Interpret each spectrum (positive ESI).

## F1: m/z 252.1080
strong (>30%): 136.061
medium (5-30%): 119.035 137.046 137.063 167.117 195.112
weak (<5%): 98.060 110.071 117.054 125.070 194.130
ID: Tentatively Deoxyadenosine, Nc1ncnc2c1ncn2C1CC(O)C(CO)O1 or a related isomer (C10H13N5O3, [M+H]+). Retention time: 33 s.
Chance of each structure for C10H13N5O3 [M+H]+: Deoxyadenosine, Nc1ncnc2c1ncn2C1CC(O)C(CO)O1, p=0.41; 5'-deoxyadenosine, CC1OC(n2cnc3c(N)ncnc32)C(O)C1O, p=0.06; cordycepin, Nc1ncnc2c1ncn2C1OC(CO)CC1O, p=0.05; something else, p=0.48
Annotated peaks: m/z 119.035 C5H3N4+ (C5H11NO3 lost); m/z 136.061 C5H6N5+ (C5H8O3 lost); m/z 137.046 C5H5N4O+ (C5H9NO2 lost)

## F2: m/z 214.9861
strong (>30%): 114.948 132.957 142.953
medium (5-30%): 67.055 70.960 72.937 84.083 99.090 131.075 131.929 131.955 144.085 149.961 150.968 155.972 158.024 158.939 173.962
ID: Likely inorganic or metal-containing ion. Retention time: 44 s.

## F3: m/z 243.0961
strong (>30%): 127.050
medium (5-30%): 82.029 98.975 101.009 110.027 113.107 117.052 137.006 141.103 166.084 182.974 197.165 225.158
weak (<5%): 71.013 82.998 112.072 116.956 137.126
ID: C10H15N2O5+; most likely C10H14N2O5 as [M+H]+. No structure assigned. Retention time: 48 s.
Chance of each structure for C10H14N2O5 [M+H]+: Thymidine, Cc1cn(C2CC(O)C(CO)O2)c(=O)[nH]c1=O, p=0.10; Cc1cn(CC2COC(CO)O2)c(=O)[nH]c1=O, p=0.04; Cc1cn(C2CC(O)C(O)CO2)c(=O)[nH]c1=O, p=0.04; COC1OC(n2cc(C)c(=O)[nH]c2=O)CC1O, p=0.03; something else, p=0.79
Annotated peaks: m/z 82.029 C4H4NO+ (C6H11NO4 lost); m/z 82.998 H3O5+ (C10H12N2 lost); m/z 113.107 C6H13N2+ (C4H2O5 lost); m/z 127.050 C5H7N2O2+ (C5H8O3 lost); m/z 166.084 C9H12NO2+ (CH3NO3 lost)

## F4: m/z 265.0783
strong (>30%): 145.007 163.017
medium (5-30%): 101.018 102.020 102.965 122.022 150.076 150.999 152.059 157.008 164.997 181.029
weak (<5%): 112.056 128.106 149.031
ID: Composition C10H14N2NaO5+; not identified further. Another ion of the same compound would help confirm this. Much of the strong signal is not assigned to this ion. Retention time: 51 s.

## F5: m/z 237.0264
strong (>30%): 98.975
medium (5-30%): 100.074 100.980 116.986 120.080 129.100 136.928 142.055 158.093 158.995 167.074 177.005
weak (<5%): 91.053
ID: Likely inorganic or metal-containing ion. Retention time: 57 s.

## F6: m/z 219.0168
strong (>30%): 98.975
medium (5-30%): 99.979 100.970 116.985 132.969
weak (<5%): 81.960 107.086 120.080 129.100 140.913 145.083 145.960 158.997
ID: Likely inorganic or metal-containing ion. Retention time: 58 s.

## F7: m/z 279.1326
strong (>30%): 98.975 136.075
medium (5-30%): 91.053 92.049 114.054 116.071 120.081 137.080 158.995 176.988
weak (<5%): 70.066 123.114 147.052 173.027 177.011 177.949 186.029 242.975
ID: Tentatively tyrosyl-proline, NC(Cc1ccc(O)cc1)C(=O)N1CCCC1C(=O)O or a related isomer (C14H18N2O4, [M+H]+). Retention time: 70 s.

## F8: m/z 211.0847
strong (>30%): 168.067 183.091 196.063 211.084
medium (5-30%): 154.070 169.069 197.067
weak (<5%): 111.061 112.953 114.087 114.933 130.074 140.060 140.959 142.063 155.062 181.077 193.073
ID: C13H11N2O+; most likely C13H10N2O as [M+H]+. No structure assigned. A better scan would help confirm this. Retention time: 76 s.
Chance of each structure: Pyocyanin, C[n+]1c2ccccc2nc2c([O-])cccc21 as [M+H]+, p=0.30; C[n+]1c2ccccc2nc2cc(O)ccc21 as [M]+, p=0.08; something else, p=0.62
Annotated peaks: m/z 142.063 C10H8N+ (C3H3NO lost); m/z 183.091 C12H11N2+ (CO lost); m/z 193.073 C13H9N2+ (H2O lost); m/z 211.084 C13H11N2O+ precursor

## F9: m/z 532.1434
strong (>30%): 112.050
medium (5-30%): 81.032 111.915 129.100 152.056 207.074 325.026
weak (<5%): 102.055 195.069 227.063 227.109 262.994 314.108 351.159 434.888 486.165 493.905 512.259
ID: Ion formula probably C19H27N5O11P+. Retention time: 115 s.
Chance of each structure for C19H26N5O11P [M+H]+: Cc1cn(C2CC(OP(=O)(O)OCC3OC(n4ccc(N)nc4=O)CC3O)C(CO)O2)c(=O)[nH]c1=O, p=0.43; Cc1cn(C2CC(O)C(COP(=O)(O)OC3CC(n4ccc(N)nc4=O)OC3CO)O2)c(=O)[nH]c1=O, p=0.04; something else, p=0.53
Annotated peaks: m/z 81.032 C5H5O+; m/z 102.055 C4H8NO2+; m/z 152.056 C5H6N5O+; m/z 207.074 C10H11N2O3+

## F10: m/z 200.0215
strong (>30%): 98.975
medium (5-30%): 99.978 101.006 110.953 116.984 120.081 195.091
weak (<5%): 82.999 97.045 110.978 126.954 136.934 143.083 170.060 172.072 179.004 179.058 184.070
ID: Likely inorganic or metal-containing ion. Retention time: 116 s.

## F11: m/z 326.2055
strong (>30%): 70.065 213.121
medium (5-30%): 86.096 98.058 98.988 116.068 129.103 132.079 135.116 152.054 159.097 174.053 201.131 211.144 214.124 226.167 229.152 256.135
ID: Tentatively Ile-Pro-Pro, CCC(C)C(N)C(=O)N1CCCC1C(=O)N1CCCC1C(=O)O or a related isomer (C16H27N3O4, [M+H]+). Retention time: 125 s.
Chance of each structure for C16H27N3O4 [M+H]+: Ile-Pro-Pro, CCC(C)C(N)C(=O)N1CCCC1C(=O)N1CCCC1C(=O)O, p=0.36; Leu-Pro-Pro, CC(C)CC(N)C(=O)N1CCCC1C(=O)N1CCCC1C(=O)O, p=0.28; something else, p=0.36
Annotated peaks: m/z 70.065 C4H8N+; m/z 86.096 C5H12N+; m/z 98.058 C5H8NO+; m/z 129.103 C6H13N2O+ (C10H15NO3 lost); m/z 132.079 C9H10N+ (C7H18N2O4 lost); m/z 135.116 C10H15+ (C6H13N3O4 lost); m/z 174.053 C10H8NO2+ (C6H20N2O2 lost); m/z 211.144 C11H19N2O2+ (C5H9NO2 lost); m/z 213.121 C10H17N2O3+ (C6H11NO lost); m/z 229.152 C11H21N2O3+ (C5H7NO lost)

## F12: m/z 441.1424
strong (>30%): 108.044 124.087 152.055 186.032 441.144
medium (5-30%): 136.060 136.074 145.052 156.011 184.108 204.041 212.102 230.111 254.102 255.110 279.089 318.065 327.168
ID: Likely Cc1cc(C)nc(NS(=O)(=O)c2ccc(NC3OC(CO)C(O)C(O)C3O)cc2)n1 (C18H24N4O7S, [M+H]+). Retention time: 129 s.
Chance of each structure for C18H24N4O7S [M+H]+: Cc1cc(C)nc(NS(=O)(=O)c2ccc(NC3OC(CO)C(O)C(O)C3O)cc2)n1, p=0.71; something else, p=0.29
Annotated peaks: m/z 108.044 C6H6NO+; m/z 124.087 C6H10N3+ (piece *Nc1nc(C)cc(C)n1); m/z 136.060 C4H10NO4+; m/z 136.074 C8H10NO+; m/z 152.055 C4H10NO5+; m/z 156.011 C6H6NO2S+; m/z 212.102 C9H14N3O3+; m/z 254.102 C12H16NO5+ (piece *c1ccc(NC2OC(CO)C(O)C(O)C2O)cc1); m/z 441.144 C18H25N4O7S+ precursor

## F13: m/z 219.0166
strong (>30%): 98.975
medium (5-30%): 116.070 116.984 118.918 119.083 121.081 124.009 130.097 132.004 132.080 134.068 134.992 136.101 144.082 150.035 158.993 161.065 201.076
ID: Likely inorganic or metal-containing ion. A better scan would help confirm this. Retention time: 134 s.

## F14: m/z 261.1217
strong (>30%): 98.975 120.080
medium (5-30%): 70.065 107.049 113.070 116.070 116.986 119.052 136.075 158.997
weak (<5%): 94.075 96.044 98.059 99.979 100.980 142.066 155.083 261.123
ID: Composition C14H17N2O3+; not identified further. A better scan would help confirm this. Much of the strong signal is not assigned to this ion. Retention time: 135 s.

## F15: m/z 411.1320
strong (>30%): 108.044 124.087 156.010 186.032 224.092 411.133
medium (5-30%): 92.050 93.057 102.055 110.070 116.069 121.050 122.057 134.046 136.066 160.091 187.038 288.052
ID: C17H23N4O6S+; most likely C17H22N4O6S as [M+H]+. No structure assigned. Retention time: 138 s.
Chance of each structure for C17H22N4O6S [M+H]+: Cc1cc(C)nc(NS(=O)(=O)c2ccc(NC3OCC(O)C(O)C3O)cc2)n1 (in silico), p=0.17; something else, p=0.83
Annotated peaks: m/z 92.050 C6H6N+; m/z 102.055 C4H8NO2+; m/z 108.044 C6H6NO+; m/z 110.070 C5H8N3+; m/z 116.069 C5H10NO2+; m/z 121.050 C5H5N4+; m/z 124.087 C6H10N3+; m/z 156.010 C6H6NO2S+; m/z 224.092 C11H14NO4+ (C6H9N3O2S lost); m/z 288.052 C11H14NO6S+ (C6H9N3 lost); m/z 411.133 C17H23N4O6S+ precursor

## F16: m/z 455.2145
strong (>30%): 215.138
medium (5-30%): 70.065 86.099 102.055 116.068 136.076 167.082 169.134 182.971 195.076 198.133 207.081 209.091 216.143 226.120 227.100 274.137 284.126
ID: C20H31N4O8+; most likely C20H30N4O8 as [M+H]+. No structure assigned. A better scan would help confirm this. Retention time: 140 s.
Chance of each structure for C20H30N4O8 [M+H]+: CC(C)C(NC(=O)C1CCCN1C(=O)C(CCC(=O)O)NC(=O)C1CCC(=O)N1)C(=O)O (in silico), p=0.13; something else, p=0.87
Annotated peaks: m/z 70.065 C4H8N+; m/z 102.055 C4H8NO2+; m/z 136.076 C8H10NO+; m/z 167.082 C8H11N2O2+; m/z 169.134 C9H17N2O+; m/z 195.076 C9H11N2O3+; m/z 207.081 C15H11O+; m/z 209.091 C10H13N2O3+; m/z 215.138 C10H19N2O3+; m/z 227.100 C10H15N2O4+; m/z 274.137 C11H20N3O5+ (C9H11NO3 lost); m/z 284.126 C17H18NO3+ (C3H13N3O5 lost)

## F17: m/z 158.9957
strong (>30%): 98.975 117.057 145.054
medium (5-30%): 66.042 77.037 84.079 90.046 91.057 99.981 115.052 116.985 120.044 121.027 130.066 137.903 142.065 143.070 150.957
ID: Losses from the precursor: C2H2O to 116.985, C2H4O2 to 98.975. Retention time: 143 s.

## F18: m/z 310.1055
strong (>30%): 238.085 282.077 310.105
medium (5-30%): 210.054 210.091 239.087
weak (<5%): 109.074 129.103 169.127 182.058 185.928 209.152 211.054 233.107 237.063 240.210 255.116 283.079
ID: Ion formula probably C18H16NO4+. Retention time: 153 s.
Annotated peaks: m/z 210.054 C13H8NO2+ (C5H8O2 lost); m/z 210.091 C14H12NO+ (C4H4O3 lost); m/z 238.085 C15H12NO2+ (C3H4O2 lost); m/z 282.077 C16H12NO4+ (C2H4 lost); m/z 310.105 C18H16NO4+ precursor

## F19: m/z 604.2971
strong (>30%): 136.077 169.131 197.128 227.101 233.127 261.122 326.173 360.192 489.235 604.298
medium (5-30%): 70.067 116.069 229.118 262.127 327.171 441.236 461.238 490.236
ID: Likely beta-casochemotide-1, CC(C)C(NC(=O)C1CCCN1C(=O)C(N)Cc1ccc(O)cc1)C(=O)NC(CCC(=O)O)C(=O)N1CCCC1C(=O)O or a close isomer (C29H41N5O9, [M+H]+). Class: Polypeptides. Retention time: 154 s.
Chance of each structure for C29H41N5O9 [M+H]+: beta-casochemotide-1, CC(C)C(NC(=O)C1CCCN1C(=O)C(N)Cc1ccc(O)cc1)C(=O)NC(CCC(=O)O)C(=O)N1CCCC1C(=O)O, p=0.73; something else, p=0.27
Annotated peaks: m/z 116.069 C5H10NO2+; m/z 197.128 C10H17N2O2+; m/z 227.101 C10H15N2O4+; m/z 229.118 C10H17N2O4+; m/z 233.127 C13H17N2O2+; m/z 261.122 C14H17N2O3+; m/z 326.173 C20H24NO3+; m/z 604.298 C29H42N5O9+ precursor

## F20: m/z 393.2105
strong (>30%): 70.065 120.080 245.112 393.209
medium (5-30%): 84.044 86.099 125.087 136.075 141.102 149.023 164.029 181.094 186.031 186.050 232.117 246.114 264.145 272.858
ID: Ion formula probably C19H29N4O5+. This spectrum alone may not be enough to confirm it. Retention time: 156 s.
Annotated peaks: m/z 70.065 C4H8N+; m/z 84.044 C4H6NO+; m/z 120.080 C8H10N+; m/z 136.075 C8H10NO+; m/z 141.102 C7H13N2O+; m/z 149.023 C8H5O3+; m/z 164.029 C3H6N3O5+; m/z 186.050 C6H8N3O4+; m/z 232.117 C10H18NO5+ (C9H11N3 lost); m/z 245.112 C10H17N2O5+ (C9H12N2 lost); m/z 393.209 C19H29N4O5+ precursor

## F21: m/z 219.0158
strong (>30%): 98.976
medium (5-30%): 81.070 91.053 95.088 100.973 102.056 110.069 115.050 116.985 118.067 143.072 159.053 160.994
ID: Likely inorganic or metal-containing ion. A better scan would help confirm this. Retention time: 157 s.

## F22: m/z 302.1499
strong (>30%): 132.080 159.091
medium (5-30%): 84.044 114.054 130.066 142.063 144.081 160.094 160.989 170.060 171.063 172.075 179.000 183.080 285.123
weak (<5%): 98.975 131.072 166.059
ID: Likely trp-pro, NC(Cc1c[nH]c2ccccc12)C(=O)N1CCCC1C(=O)O or a close isomer (C16H19N3O3, [M+H]+). Class: Carboxylic acids and derivatives. Retention time: 160 s.
Chance of each structure for C16H19N3O3 [M+H]+: trp-pro, NC(Cc1c[nH]c2ccccc12)C(=O)N1CCCC1C(=O)O, p=0.79; something else, p=0.21
Annotated peaks: m/z 84.044 C4H6NO+; m/z 114.054 C5H8NO2+ (C11H12N2O lost); m/z 130.066 C9H8N+ (C7H12N2O3 lost); m/z 132.080 C9H10N+ (C7H10N2O3 lost); m/z 142.063 C10H8N+ (C6H12N2O3 lost); m/z 144.081 C10H10N+ (C6H10N2O3 lost); m/z 159.091 C10H11N2+ (C6H9NO3 lost); m/z 166.059 C7H8N3O2+ (C9H12O lost); m/z 170.060 C11H8NO+ (C5H12N2O2 lost); m/z 172.075 C11H10NO+ (C5H10N2O2 lost); m/z 183.080 C13H11O+ (C3H9N3O2 lost); m/z 285.123 C16H17N2O3+ (NH3 lost)

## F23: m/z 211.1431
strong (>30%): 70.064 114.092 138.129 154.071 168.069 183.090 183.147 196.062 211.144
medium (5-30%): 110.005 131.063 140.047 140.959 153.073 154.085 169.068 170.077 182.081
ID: Composition C11H19N2O2+; not identified further. Retention time: 170 s.

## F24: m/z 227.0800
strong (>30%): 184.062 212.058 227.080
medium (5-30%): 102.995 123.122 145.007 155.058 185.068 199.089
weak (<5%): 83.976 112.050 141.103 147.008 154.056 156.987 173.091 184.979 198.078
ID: C13H11N2O2+; most likely C13H10N2O2 as [M+H]+. No structure assigned. A better scan would help confirm this. Retention time: 173 s.
Annotated peaks: m/z 155.058 C10H7N2+ (C3H4O2 lost); m/z 227.080 C13H11N2O2+ precursor

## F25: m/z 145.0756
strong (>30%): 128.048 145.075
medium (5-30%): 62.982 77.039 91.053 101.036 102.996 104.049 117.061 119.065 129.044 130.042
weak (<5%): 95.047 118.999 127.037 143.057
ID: C9H9N2+; most likely C9H8N2 as [M+H]+. No structure assigned. A better scan would help confirm this. Retention time: 183 s.
Chance of each structure for C9H8N2 [M+H]+: 2-aminoquinoline, Nc1ccc2ccccc2n1, p=0.18; 3-Aminoquinoline, Nc1cnc2ccccc2c1, p=0.09; 4-Aminoquinoline, Nc1ccnc2ccccc12, p=0.07; something else, p=0.66
Annotated peaks: m/z 77.039 C6H5+ (C3H4N2 lost); m/z 91.053 C7H7+ (C2H2N2 lost); m/z 104.049 C7H6N+ (C2H3N lost); m/z 128.048 C9H6N+ (NH3 lost); m/z 129.044 C8H5N2+ (CH4 lost); m/z 145.075 C9H9N2+ precursor

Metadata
Sample origin: Pseudomonas aeruginosa
Instrument: impact
Time: 72 h
Medium: SDSU artificial sputum medium
Strain: PAO1
Setting: static 24-well plate, 37 C
Porcine gastric mucin % w/v: 2
Data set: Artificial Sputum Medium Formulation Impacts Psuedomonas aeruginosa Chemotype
